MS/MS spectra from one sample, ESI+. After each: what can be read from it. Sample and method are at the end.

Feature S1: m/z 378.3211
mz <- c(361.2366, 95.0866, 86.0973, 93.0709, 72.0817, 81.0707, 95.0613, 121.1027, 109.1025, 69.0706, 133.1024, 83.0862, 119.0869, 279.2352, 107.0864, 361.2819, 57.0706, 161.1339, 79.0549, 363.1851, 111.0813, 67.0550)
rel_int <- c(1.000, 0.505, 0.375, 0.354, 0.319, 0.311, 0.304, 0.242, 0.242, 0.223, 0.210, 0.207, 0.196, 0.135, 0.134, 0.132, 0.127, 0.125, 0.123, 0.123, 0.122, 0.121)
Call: Best ion formula, uncertain: C20H44NO5+. Retention time: 3.8 min.
Assigned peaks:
- 161.1339 C12H17+
- 133.1024 C10H13+
- 121.1027 C9H13+
- 119.0869 C9H11+
- 111.0813 C7H11O+
- 109.1025 C8H13+
- 107.0864 C8H11+
- 95.0866 C7H11+
- 93.0709 C7H9+
- 83.0862 C6H11+
- 81.0707 C6H9+
- 79.0549 C6H7+
- 69.0706 C5H9+
- 67.0550 C5H7+
- 57.0706 C4H9+

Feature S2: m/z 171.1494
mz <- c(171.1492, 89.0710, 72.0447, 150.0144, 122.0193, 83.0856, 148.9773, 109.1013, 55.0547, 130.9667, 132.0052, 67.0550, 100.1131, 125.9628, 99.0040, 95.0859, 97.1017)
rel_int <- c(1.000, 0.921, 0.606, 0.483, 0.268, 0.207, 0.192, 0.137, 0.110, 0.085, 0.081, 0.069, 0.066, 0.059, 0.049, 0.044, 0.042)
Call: Tentatively 3-Cyclohexyl-1,1-dimethylurea, CN(C)C(=O)NC1CCCCC1 (C9H18N2O, [M+H]+). Retention time: 3.9 min.
Assigned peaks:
- 171.1492 C9H19N2O+ (precursor)
- 109.1013 C8H13+ (CH6N2O lost)
- 100.1131 C6H14N+ (C3H5NO lost)
- 97.1017 C7H13+ (C2H6N2O lost)
- 95.0859 C7H11+ (C2H8N2O lost)
- 89.0710 C3H9N2O+ (C6H10 lost)
- 83.0856 C6H11+ (C3H8N2O lost)
- 72.0447 C3H6NO+ (C6H13N lost)
- 67.0550 C5H7+
- 55.0547 C4H7+
Possible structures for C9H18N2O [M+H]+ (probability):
- 3-Cyclohexyl-1,1-dimethylurea, CN(C)C(=O)NC1CCCCC1 (62%)
- not listed (38%)

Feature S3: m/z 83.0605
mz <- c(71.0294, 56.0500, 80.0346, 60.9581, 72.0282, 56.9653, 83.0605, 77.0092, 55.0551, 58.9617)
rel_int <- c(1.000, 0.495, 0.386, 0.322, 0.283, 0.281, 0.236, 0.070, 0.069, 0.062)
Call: Ion formula C4H7N2+; adduct and structure open. This scan alone may not settle the call. Much of the strong signal is not assigned to this ion. Retention time: 3.9 min.

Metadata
Source: Mus musculus
Mass spectrometer: Q-Exactive
Preparation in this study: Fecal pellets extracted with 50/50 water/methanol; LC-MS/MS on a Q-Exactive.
Treatment: intermittent hypoxia (IHH)
Time: collection 1
Genotype: LDLR knockout
Cage: 1
Extract: 50/50 water/methanol
Medium: high-fat diet
Latitude and longitude as deposited: 32.84 N, 117.26 W
Setting: In chamber
Material: feces
Dose: 8 weeks
Dataset: Mouse Fecal Metabolites
Accession: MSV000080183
